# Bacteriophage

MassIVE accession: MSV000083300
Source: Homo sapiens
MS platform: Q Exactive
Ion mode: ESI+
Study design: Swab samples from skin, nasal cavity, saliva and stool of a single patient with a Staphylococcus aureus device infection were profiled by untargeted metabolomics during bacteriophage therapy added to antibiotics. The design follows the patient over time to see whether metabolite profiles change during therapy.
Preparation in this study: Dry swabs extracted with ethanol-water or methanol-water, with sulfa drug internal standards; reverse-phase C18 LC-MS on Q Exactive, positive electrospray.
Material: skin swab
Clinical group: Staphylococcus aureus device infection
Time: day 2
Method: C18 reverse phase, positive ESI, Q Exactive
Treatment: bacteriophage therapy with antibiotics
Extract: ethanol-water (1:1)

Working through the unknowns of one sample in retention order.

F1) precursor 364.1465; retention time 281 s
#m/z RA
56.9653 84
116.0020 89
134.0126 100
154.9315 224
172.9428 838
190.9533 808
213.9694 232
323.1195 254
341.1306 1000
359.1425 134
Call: Likely metal adduct ion. (p = 0.54)

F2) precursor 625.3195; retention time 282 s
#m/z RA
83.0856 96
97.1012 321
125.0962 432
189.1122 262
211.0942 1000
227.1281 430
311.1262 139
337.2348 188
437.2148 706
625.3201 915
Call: Best ion formula, uncertain: C30H50NaO12+.
Assigned peaks: 83.0856: C6H11+; 97.1012: C7H13+; 125.0962: C8H13O+; 189.1122: C9H17O4+; 211.0942: C9H16NaO4+; 227.1281: C12H19O4+; 337.2348: C18H34NaO4+; 437.2148: C21H34NaO8+; 625.3201: C30H50NaO12+ precursor

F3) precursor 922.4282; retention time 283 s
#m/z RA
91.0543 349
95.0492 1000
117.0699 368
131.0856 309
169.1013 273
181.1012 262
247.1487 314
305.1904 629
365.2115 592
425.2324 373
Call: Low-mass fragments fit 169.1013 C13H13+, 131.0856 C10H11+, 117.0699 C9H9+, 95.0492 C6H7O+, 91.0543 C7H7+. No formula scored well. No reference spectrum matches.

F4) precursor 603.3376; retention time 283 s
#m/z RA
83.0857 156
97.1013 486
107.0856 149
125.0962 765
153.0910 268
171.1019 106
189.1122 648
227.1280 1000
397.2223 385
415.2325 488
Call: Best ion formula, uncertain: C30H51O12+.
Assigned peaks: 83.0857: C6H11+; 97.1013: C7H13+; 107.0856: C8H11+; 125.0962: C8H13O+; 153.0910: C9H13O2+; 171.1019: C9H15O3+; 189.1122: C9H17O4+; 227.1280: C12H19O4+; 397.2223: C21H33O7+; 415.2325: C21H35O8+

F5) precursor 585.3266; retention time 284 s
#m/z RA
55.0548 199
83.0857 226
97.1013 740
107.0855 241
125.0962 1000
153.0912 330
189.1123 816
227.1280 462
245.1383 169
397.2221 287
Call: Best ion formula, uncertain: C30H49O11+.
Assigned peaks: 55.0548: C4H7+; 83.0857: C6H11+; 97.1013: C7H13+; 107.0855: C8H11+; 125.0962: C8H13O+; 153.0912: C9H13O2+; 189.1123: C9H17O4+; 227.1280: C12H19O4+; 245.1383: C12H21O5+; 397.2221: C21H33O7+

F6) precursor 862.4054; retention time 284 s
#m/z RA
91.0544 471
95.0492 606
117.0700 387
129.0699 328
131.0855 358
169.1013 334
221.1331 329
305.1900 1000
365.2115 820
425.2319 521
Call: Low-mass fragments fit 169.1013 C13H13+, 131.0855 C10H11+, 129.0699 C10H9+, 117.0700 C9H9+, 95.0492 C6H7O+, 91.0544 C7H7+. No formula scored well. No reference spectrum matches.

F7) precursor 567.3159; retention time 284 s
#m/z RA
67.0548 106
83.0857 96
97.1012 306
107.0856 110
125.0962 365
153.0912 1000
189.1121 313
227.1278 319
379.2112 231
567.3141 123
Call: Best ion formula, uncertain: C30H47O10+. Another ion of the same compound would help confirm this. (p = 0.84).
Assigned peaks: 67.0548: C5H7+; 83.0857: C6H11+; 97.1012: C7H13+; 107.0856: C8H11+; 125.0962: C8H13O+; 153.0912: C9H13O2+; 189.1121: C9H17O4+; 227.1278: C12H19O4+; 379.2112: C21H31O6+; 567.3141: C30H47O10+ precursor

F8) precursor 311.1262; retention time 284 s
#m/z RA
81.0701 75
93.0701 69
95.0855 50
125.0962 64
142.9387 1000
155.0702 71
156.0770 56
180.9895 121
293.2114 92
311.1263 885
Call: Low-mass fragments fit 156.0770 C6H10N3O2+, 155.0702 C8H11O3+, 125.0962 C8H13O+, 95.0855 C7H11+, 93.0701 C7H9+, 81.0701 C6H9+. No formula scored well. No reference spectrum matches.

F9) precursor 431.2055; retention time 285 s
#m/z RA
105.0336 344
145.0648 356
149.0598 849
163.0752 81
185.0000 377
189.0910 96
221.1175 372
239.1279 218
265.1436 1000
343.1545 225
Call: Best ion formula, uncertain: C24H31O7+. Another ion of the same compound would help confirm this. (p = 0.63).
Assigned peaks: 105.0336: C7H5O+; 145.0648: C10H9O+; 149.0598: C9H9O2+; 163.0752: C10H11O2+; 189.0910: C12H13O2+; 221.1175: C13H17O3+; 239.1279: C13H19O4+; 265.1436: C15H21O4+; 343.1545: C20H23O5+

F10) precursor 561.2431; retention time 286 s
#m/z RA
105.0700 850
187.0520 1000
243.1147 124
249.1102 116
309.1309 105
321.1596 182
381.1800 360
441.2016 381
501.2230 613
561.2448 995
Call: Neutral losses: C2H4O2 to 501.2230, C6H12O6 to 381.1800. Low-mass fragments fit 105.0700 C8H9+. No formula scored well. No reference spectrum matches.

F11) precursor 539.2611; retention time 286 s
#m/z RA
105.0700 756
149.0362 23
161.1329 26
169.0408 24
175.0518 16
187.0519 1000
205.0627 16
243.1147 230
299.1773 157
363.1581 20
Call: Low-mass fragments fit 105.0700 C8H9+. Candidate ion formulas, none certain: C29H40NaO8+ (96% of fragment height). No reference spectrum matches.

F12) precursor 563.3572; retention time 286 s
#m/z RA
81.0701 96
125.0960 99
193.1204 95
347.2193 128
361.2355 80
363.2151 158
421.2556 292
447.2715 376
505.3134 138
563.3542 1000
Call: C30H52NaO8+; most likely C30H52O8 as [M+Na]+. No structure assigned. A better scan would help confirm this. (p = 0.72).
Assigned peaks: 81.0701: C6H9+; 125.0960: C8H13O+; 193.1204: C10H18NaO2+; 347.2193: C19H32NaO4+; 361.2355: C20H34NaO4+; 363.2151: C19H32NaO5+; 421.2556: C22H38NaO6+; 447.2715: C24H40NaO6+; 505.3134: C27H46NaO7+; 563.3542: C30H52NaO8+ precursor
Chance of each structure for C30H52O8 [M+Na]+: CC(C)(O)C=CCC(C)(O)C1CCC(C)(C2CCC(C3(C)CCC(C(C)(O)CC=CC(C)(C)OO)O3)O2)O1 (0.17); not listed (0.83)

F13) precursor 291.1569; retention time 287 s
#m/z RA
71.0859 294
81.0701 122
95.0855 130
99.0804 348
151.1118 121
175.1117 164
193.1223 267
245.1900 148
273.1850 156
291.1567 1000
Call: C15H24NaO4+; most likely C15H24O4 as [M+Na]+. No structure assigned. (p = 0.89).
Assigned peaks: 71.0859: C5H11+; 81.0701: C6H9+; 95.0855: C7H11+; 99.0804: C6H11O+; 151.1118: C10H15O+; 175.1117: C12H15O+; 193.1223: C12H17O2+; 291.1567: C15H24NaO4+ precursor

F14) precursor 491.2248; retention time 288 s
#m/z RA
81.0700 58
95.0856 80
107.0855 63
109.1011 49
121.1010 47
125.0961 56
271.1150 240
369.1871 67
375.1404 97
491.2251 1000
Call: C24H36NaO9+; most likely C24H36O9 as [M+Na]+. No structure assigned. (p = 0.72).
Assigned peaks: 81.0700: C6H9+; 95.0856: C7H11+; 107.0855: C8H11+; 109.1011: C8H13+; 121.1010: C9H13+; 125.0961: C8H13O+; 271.1150: C11H20NaO6+; 491.2251: C24H36NaO9+ precursor

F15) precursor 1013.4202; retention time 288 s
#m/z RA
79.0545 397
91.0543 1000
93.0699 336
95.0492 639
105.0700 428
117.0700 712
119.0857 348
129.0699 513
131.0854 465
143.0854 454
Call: Low-mass fragments fit 143.0854 C11H11+, 131.0854 C10H11+, 129.0699 C10H9+, 119.0857 C9H11+, 117.0700 C9H9+, 105.0700 C8H9+, 95.0492 C6H7O+, 93.0699 C7H9+, 91.0543 C7H7+, 79.0545 C6H7+. No formula scored well. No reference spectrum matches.

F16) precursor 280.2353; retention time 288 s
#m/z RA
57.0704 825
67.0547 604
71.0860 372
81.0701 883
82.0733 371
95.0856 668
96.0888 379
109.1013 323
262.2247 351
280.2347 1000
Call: Ion formula C18H31O2+; adduct and structure open. The selected precursor is its M+1 isotope peak. (p = 0.98)

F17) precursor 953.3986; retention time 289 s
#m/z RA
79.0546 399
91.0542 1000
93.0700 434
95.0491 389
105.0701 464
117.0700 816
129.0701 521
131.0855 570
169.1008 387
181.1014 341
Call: Low-mass fragments fit 169.1008 C13H13+, 131.0855 C10H11+, 129.0701 C10H9+, 117.0700 C9H9+, 105.0701 C8H9+, 95.0491 C6H7O+, 93.0700 C7H9+, 91.0542 C7H7+, 79.0546 C6H7+. No formula scored well. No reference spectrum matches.

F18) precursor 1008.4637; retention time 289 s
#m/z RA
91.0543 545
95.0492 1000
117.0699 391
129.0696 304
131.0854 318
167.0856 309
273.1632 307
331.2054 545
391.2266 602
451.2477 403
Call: Low-mass fragments fit 131.0854 C10H11+, 129.0696 C10H9+, 117.0699 C9H9+, 95.0492 C6H7O+, 91.0543 C7H7+. No formula scored well. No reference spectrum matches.

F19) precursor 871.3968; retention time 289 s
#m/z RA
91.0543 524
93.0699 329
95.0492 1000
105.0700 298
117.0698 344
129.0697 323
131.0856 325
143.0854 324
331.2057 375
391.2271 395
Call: Low-mass fragments fit 143.0854 C11H11+, 131.0856 C10H11+, 129.0697 C10H9+, 117.0698 C9H9+, 105.0700 C8H9+, 95.0492 C6H7O+, 93.0699 C7H9+, 91.0543 C7H7+. No formula scored well. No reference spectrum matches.

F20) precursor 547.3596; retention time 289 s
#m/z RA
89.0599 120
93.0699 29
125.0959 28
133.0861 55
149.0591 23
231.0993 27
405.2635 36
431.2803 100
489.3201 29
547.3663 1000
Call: Low-mass fragments fit 133.0861 C6H13O3+, 125.0959 C8H13O+, 93.0699 C7H9+, 89.0599 C4H9O2+. Candidate ion formulas, none certain: C27H51N2O9+ (70% of fragment height). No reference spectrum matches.

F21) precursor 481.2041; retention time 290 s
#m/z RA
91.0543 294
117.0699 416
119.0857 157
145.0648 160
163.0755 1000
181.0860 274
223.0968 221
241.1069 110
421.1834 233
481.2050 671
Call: Best ion formula, uncertain: C22H34NaO10+. This spectrum alone may not be enough to confirm it. (p = 0.60).
Assigned peaks: 91.0543: C7H7+; 117.0699: C9H9+; 119.0857: C9H11+; 145.0648: C10H9O+; 163.0755: C10H11O2+; 181.0860: C10H13O3+; 223.0968: C12H15O4+; 241.1069: C12H17O5+; 421.1834: C20H30NaO8+; 481.2050: C22H34NaO10+ precursor

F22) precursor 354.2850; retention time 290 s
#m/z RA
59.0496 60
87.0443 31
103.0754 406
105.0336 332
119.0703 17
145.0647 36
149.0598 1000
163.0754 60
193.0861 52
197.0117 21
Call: Best ion formula, uncertain: C17H40NO6+.

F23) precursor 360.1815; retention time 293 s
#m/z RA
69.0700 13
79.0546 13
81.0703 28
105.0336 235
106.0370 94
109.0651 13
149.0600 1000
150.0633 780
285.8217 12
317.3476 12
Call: Best ion formula, uncertain: C20H26NO5+. (p = 0.53).
Assigned peaks: 105.0336: C7H5O+; 149.0600: C9H9O2+

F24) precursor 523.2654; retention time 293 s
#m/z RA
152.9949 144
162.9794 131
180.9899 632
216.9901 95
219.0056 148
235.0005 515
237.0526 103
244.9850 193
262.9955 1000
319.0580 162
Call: Best ion formula, uncertain: C24H44O10P+. (p = 0.57).
Assigned peaks: 152.9949: C3H6O5P+; 162.9794: C4H4O5P+; 180.9899: C4H6O6P+; 216.9901: C7H6O6P+; 219.0056: C7H8O6P+; 235.0005: C7H8O7P+; 237.0526: C8H14O6P+; 244.9850: C8H6O7P+; 262.9955: C8H8O8P+
Chance of each structure for C24H43O10P [M+H]+: CCCCOC(=O)CC(C(=O)OCCCC)P(=O)(O)C(CC(=O)OCCCC)C(=O)OCCCC (in silico) (0.22); not listed (0.78)

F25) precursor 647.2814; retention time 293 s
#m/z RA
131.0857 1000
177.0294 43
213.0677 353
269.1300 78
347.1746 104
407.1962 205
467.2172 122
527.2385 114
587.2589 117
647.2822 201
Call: Neutral losses: C6H12O6 to 467.2172. Low-mass fragments fit 131.0857 C10H11+. No formula scored well. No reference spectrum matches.

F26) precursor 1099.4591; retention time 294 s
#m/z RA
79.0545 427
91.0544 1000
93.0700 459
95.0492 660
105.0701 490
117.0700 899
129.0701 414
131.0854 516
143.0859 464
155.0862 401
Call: Low-mass fragments fit 155.0862 C12H11+, 143.0859 C11H11+, 131.0854 C10H11+, 129.0701 C10H9+, 117.0700 C9H9+, 105.0701 C8H9+, 95.0492 C6H7O+, 93.0700 C7H9+, 91.0544 C7H7+, 79.0545 C6H7+. No formula scored well. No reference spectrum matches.

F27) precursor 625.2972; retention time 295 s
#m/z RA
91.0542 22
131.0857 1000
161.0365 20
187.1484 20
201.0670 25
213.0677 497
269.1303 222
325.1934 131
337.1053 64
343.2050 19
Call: Low-mass fragments fit 131.0857 C10H11+. Candidate ion formulas, none certain: C33H46NaO10+ (97% of fragment height). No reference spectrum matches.

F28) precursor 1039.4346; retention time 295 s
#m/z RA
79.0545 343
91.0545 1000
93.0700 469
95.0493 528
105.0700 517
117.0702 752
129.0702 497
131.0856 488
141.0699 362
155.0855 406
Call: Low-mass fragments fit 155.0855 C12H11+, 141.0699 C11H9+, 131.0856 C10H11+, 129.0702 C10H9+, 117.0702 C9H9+, 105.0700 C8H9+, 95.0493 C6H7O+, 93.0700 C7H9+, 91.0545 C7H7+, 79.0545 C6H7+. No formula scored well. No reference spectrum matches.

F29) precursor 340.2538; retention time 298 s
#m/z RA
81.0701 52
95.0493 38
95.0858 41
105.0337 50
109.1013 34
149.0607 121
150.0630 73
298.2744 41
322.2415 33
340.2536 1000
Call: Low-mass fragments fit 109.1013 C8H13+, 95.0858 C7H11+, 95.0493 C6H7O+, 81.0701 C6H9+. No formula scored well. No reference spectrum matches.

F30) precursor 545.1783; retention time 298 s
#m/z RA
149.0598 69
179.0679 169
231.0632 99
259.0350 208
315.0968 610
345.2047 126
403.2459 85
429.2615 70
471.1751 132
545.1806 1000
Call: No formula scored well. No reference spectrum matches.

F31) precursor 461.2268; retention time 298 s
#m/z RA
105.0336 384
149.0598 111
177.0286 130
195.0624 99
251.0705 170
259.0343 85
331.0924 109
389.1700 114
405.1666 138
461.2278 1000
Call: No formula scored well. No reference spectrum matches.

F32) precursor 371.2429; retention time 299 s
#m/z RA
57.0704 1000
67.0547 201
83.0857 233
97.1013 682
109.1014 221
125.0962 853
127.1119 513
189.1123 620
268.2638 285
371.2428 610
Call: Best ion formula, uncertain: C20H35O6+. (p = 0.88).
Assigned peaks: 57.0704: C4H9+; 67.0547: C5H7+; 83.0857: C6H11+; 97.1013: C7H13+; 109.1014: C8H13+; 125.0962: C8H13O+; 127.1119: C8H15O+; 189.1123: C9H17O4+; 371.2428: C20H35O6+ precursor

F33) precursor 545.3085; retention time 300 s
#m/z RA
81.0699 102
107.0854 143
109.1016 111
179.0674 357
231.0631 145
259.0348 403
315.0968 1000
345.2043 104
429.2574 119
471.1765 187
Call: Low-mass fragments fit 109.1016 C8H13+, 107.0854 C8H11+, 81.0699 C6H9+. No formula scored well. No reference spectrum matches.

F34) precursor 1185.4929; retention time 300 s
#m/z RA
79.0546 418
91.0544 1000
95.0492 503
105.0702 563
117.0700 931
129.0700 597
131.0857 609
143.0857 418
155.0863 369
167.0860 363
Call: Low-mass fragments fit 167.0860 C13H11+, 143.0857 C11H11+, 131.0857 C10H11+, 129.0700 C10H9+, 117.0700 C9H9+, 105.0702 C8H9+, 95.0492 C6H7O+, 91.0544 C7H7+, 79.0546 C6H7+. No formula scored well. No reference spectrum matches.
